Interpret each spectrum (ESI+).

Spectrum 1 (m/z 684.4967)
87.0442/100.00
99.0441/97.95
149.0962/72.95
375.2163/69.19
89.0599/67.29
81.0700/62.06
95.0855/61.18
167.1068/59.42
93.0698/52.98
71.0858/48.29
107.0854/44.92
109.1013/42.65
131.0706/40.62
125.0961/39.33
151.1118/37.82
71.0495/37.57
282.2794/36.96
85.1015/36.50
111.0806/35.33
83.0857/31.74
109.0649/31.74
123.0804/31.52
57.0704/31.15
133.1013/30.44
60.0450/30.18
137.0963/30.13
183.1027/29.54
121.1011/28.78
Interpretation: By mass alone: 149.0962 C10H13O+, 99.0441 C5H7O2+, 95.0855 C7H11+, 93.0698 C7H9+, 89.0599 C4H9O2+, 87.0442 C4H7O2+, 81.0700 C6H9+, 71.0858 C5H11+. Formula: undetermined. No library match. Eluted at 6.2 min.

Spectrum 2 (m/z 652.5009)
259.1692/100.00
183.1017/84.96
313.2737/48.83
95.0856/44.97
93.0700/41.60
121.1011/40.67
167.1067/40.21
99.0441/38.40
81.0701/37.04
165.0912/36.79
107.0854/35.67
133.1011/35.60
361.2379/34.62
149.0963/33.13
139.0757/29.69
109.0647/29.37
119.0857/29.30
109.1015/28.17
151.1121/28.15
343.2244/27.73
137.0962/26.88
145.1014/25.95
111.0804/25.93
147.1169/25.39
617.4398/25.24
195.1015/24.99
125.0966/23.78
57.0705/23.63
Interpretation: By mass alone: 151.1121 C10H15O+, 149.0963 C10H13O+, 119.0857 C9H11+, 109.1015 C8H13+, 107.0854 C8H11+, 95.0856 C7H11+, 93.0700 C7H9+, 81.0701 C6H9+. Formula: undetermined. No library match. Eluted at 6.2 min.

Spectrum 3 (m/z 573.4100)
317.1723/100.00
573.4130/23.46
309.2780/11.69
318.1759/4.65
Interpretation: Ion C33H58NaO6+, likely [M+Na]+ of C33H58O6; structure open. This scan alone may not settle the call. Confidence 0.77. Eluted at 6.2 min.

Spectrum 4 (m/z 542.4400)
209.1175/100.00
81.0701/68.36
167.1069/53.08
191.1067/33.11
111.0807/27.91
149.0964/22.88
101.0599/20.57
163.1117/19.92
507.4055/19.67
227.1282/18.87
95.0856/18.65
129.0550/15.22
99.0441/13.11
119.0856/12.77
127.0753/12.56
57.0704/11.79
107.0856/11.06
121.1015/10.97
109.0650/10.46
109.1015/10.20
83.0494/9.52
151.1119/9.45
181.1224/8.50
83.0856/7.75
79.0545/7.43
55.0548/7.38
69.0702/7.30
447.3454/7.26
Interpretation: Mass differences fit H2O + NH3 to 507.4055. Ion C31H60NO6+, likely [M+NH4]+ of C31H56O6; structure open. This scan alone may not settle the call. Confidence 0.73. Eluted at 6.2 min.

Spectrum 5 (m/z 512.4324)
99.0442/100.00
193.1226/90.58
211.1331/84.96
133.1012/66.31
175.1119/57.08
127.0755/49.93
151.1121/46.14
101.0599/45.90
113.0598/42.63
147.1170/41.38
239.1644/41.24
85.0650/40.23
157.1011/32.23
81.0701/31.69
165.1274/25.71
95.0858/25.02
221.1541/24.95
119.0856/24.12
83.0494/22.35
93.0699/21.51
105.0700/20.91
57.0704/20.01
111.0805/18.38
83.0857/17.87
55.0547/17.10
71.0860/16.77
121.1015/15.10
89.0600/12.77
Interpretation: Ion C30H58NO5+, likely [M+NH4]+ of C30H54O5; structure open. Confidence 0.75. Eluted at 6.2 min.

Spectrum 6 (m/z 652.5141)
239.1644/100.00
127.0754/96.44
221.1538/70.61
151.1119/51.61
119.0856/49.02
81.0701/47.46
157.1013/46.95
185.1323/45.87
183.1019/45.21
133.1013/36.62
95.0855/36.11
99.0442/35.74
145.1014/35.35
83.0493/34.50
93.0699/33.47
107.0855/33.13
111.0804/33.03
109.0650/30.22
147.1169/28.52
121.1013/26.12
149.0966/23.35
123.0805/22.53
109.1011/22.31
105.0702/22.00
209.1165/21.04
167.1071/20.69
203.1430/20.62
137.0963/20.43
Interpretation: By mass alone: 157.1013 C12H13+, 151.1119 C10H15O+, 145.1014 C11H13+, 127.0754 C7H11O2+, 119.0856 C9H11+, 99.0442 C5H7O2+, 95.0855 C7H11+, 81.0701 C6H9+. Ranked ion formulas (unconfirmed): C38H70NO7+ 0.82. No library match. Eluted at 6.2 min.

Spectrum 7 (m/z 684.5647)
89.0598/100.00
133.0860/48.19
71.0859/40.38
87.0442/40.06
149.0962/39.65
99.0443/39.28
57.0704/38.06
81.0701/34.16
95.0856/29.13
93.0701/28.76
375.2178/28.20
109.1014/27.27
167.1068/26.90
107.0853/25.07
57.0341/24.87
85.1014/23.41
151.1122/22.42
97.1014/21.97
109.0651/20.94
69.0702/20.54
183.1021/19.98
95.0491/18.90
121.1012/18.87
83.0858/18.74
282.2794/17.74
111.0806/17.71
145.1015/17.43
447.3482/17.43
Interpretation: Ion C36H78NO10+, likely [M+NH4]+ of C36H74O10; structure open. Likely class: Organooxygen compounds. This scan alone may not settle the call. Confidence 0.83. Eluted at 6.2 min.
Candidates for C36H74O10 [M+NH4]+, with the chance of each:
  CCCCCCCCCCCCOCC(C)OCC(C)OCC(C)OCC(C)OCC(C)OCC(C)OCCOCCOCCO 0.19
  CCCCCCCCCCCCCCCCCCOCCOCCOCCOCCOCCOCCOCCOCCOCCO 0.05
  CCCCCCCCCCCCCCOCC(C)OCC(C)OCC(C)OCC(C)OCCOCCOCCOCCOCCO 0.03
  none of these 0.73

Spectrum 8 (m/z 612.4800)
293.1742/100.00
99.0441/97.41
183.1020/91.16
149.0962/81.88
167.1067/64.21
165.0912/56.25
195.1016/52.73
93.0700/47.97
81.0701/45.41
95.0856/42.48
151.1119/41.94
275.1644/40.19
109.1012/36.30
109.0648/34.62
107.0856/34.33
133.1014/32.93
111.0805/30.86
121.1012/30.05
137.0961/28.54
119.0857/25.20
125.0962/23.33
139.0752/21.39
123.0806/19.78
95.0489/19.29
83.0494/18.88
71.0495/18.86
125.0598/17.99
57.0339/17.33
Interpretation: Tentative composition C35H66NO7+. Confidence 0.58. Eluted at 6.2 min.

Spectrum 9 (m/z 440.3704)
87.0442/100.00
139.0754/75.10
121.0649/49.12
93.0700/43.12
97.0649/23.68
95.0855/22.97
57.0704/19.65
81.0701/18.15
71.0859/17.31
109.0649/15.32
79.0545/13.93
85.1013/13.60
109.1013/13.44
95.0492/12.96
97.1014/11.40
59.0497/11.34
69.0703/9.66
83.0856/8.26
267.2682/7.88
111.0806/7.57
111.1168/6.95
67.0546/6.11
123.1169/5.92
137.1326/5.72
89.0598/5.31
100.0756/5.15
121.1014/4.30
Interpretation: By mass alone: 121.0649 C8H9O+, 97.0649 C6H9O+, 95.0855 C7H11+, 93.0700 C7H9+, 87.0442 C4H7O2+, 81.0701 C6H9+, 71.0859 C5H11+, 57.0704 C4H9+. Formula: undetermined. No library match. Eluted at 6.2 min.

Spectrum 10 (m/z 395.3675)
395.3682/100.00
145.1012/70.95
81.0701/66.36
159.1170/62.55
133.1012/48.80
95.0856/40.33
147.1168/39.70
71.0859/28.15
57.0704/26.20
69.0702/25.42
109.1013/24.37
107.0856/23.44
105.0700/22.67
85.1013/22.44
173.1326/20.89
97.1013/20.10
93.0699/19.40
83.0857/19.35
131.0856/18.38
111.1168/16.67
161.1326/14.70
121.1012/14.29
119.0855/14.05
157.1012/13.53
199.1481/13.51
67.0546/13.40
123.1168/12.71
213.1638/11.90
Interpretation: Ion C29H47+, likely [M+H-2H2O]+ of C29H50O2; structure open. Likely class: Steroids and steroid derivatives. Confidence 0.86. Eluted at 6.3 min.

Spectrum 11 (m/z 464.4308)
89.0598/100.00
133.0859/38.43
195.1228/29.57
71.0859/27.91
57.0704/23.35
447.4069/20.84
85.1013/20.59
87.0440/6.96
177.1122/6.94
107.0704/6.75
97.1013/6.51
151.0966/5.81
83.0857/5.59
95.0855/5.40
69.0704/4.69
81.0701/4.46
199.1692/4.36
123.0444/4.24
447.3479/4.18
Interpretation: Fragments: 447.4069 C26H55O5+, 195.1228 C8H19O5+, 87.0440 C4H7O2+, 85.1013 C6H13+, 71.0859 C5H11+, 57.0704 C4H9+. Tentatively 2-[2-[2-(2-octadecoxyethoxy)ethoxy]ethoxy]ethanol, CCCCCCCCCCCCCCCCCCOCCOCCOCCOCCO or a related isomer (C26H54O5, [M+NH4]+). Confidence 0.66. Eluted at 6.3 min.
Candidates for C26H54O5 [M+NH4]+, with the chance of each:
  2-[2-[2-(2-octadecoxyethoxy)ethoxy]ethoxy]ethanol, CCCCCCCCCCCCCCCCCCOCCOCCOCCOCCO 0.66
  none of these 0.34

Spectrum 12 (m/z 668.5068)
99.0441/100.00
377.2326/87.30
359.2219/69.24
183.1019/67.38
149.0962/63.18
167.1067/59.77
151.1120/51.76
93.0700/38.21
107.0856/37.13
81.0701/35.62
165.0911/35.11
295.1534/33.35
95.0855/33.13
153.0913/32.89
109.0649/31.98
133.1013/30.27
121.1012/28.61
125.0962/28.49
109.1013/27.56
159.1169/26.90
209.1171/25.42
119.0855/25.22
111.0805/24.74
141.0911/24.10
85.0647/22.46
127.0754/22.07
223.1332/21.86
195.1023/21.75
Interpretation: Fragments: 359.2219 C22H31O4+, 183.1019 C10H15O3+, 149.0962 C10H13O+, 99.0441 C5H7O2+. Ion C38H70NO8+, likely [M+NH4]+ of C38H66O8; structure open. Confidence 0.77. Eluted at 6.3 min.

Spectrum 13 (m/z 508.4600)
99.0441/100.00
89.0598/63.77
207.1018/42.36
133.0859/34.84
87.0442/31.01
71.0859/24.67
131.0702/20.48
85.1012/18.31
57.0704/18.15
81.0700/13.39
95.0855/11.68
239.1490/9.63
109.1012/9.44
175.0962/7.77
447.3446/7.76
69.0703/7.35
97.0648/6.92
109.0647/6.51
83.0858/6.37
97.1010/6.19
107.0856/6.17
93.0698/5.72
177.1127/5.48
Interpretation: Peaks explained: 131.0702 C6H11O3+, 99.0441 C5H7O2+, 87.0442 C4H7O2+, 85.1012 C6H13+, 71.0859 C5H11+, 57.0704 C4H9+. Tentative composition C28H62NO6+. Confidence 0.67. Eluted at 6.3 min.
Candidates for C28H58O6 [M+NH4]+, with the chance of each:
  2-[2-[2-[2-(2-octadecoxyethoxy)ethoxy]ethoxy]ethoxy]ethanol, CCCCCCCCCCCCCCCCCCOCCOCCOCCOCCOCCO 0.28
  none of these 0.72

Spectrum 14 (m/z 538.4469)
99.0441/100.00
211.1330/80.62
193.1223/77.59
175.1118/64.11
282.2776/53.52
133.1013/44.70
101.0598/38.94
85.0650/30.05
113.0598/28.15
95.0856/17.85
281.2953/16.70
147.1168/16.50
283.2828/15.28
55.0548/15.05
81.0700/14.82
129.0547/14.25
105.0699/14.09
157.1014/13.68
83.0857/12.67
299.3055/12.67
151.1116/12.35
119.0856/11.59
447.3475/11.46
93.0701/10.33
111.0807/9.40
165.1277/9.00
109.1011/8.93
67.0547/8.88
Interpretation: Tentative composition C32H60NO5+. This scan alone may not settle the call. Confidence 0.84. Eluted at 6.3 min.

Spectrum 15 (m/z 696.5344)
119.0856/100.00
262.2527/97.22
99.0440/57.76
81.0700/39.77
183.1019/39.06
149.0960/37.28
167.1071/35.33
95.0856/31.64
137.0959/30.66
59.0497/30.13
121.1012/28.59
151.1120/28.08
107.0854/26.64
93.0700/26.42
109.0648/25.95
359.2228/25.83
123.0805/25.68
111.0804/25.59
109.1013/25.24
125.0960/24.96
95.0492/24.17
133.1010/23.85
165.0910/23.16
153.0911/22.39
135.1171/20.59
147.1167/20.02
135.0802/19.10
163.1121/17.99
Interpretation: Tentatively the lipid HexCer 32:0;O2 (C38H75NO8, [M+Na]+). This ion alone may not settle the call. Confidence 0.66. Eluted at 6.3 min.

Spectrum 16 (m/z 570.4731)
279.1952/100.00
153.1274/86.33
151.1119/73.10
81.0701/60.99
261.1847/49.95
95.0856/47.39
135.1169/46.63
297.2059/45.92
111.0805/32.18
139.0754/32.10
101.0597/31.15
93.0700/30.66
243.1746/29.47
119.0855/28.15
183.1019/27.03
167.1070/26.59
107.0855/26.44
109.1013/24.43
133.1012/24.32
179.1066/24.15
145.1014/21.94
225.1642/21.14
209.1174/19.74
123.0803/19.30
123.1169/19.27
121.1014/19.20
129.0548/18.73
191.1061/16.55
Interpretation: Main product ions: 279.1952 C17H27O3+, 261.1847 C17H25O2+, 153.1274 C10H17O+, 151.1119 C10H15O+, 95.0856 C7H11+, 81.0701 C6H9+. Tentative composition C33H64NO6+. Confidence 0.69. Eluted at 6.3 min.

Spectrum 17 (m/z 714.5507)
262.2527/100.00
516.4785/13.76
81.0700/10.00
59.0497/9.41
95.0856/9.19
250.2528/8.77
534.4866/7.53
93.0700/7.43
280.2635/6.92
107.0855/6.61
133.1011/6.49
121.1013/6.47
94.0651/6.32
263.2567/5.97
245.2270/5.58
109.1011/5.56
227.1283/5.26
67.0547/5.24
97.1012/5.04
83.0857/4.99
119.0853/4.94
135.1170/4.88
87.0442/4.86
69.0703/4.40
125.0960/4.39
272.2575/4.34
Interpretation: Tentatively the lipid HexCer 34:2;O3 (C40H75NO9, [M+H]+). Confidence 0.60. Eluted at 6.3 min.

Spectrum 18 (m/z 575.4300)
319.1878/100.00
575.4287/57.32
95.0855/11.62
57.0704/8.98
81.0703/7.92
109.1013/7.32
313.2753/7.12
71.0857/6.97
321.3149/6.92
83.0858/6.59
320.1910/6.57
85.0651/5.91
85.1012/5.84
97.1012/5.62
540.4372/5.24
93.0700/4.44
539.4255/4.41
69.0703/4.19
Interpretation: Ion C33H60NaO6+, likely [M+Na]+ of C33H60O6; structure open. This scan alone may not settle the call. Confidence 0.88. Eluted at 6.3 min.

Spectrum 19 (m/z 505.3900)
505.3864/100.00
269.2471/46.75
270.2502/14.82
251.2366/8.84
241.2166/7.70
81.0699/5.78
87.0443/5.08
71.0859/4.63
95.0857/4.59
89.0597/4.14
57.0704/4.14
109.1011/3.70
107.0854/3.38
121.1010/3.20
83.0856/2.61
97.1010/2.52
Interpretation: By mass alone: 109.1011 C8H13+, 107.0854 C8H11+, 95.0857 C7H11+, 89.0597 C4H9O2+, 87.0443 C4H7O2+, 81.0699 C6H9+, 71.0859 C5H11+, 57.0704 C4H9+. Formula: undetermined. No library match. Eluted at 6.3 min.

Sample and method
Organism or sample type: Homo sapiens
MS platform: Q Exactive
Study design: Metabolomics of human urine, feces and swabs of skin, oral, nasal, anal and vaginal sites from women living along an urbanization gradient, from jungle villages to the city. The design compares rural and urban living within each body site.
Clinical group: healthy
Material: anal region
Extract: ethanol-water (9:1)
Method: C18 positive ESI, Q Exactive
Project: Amerindians UrbanizationGradient
Repository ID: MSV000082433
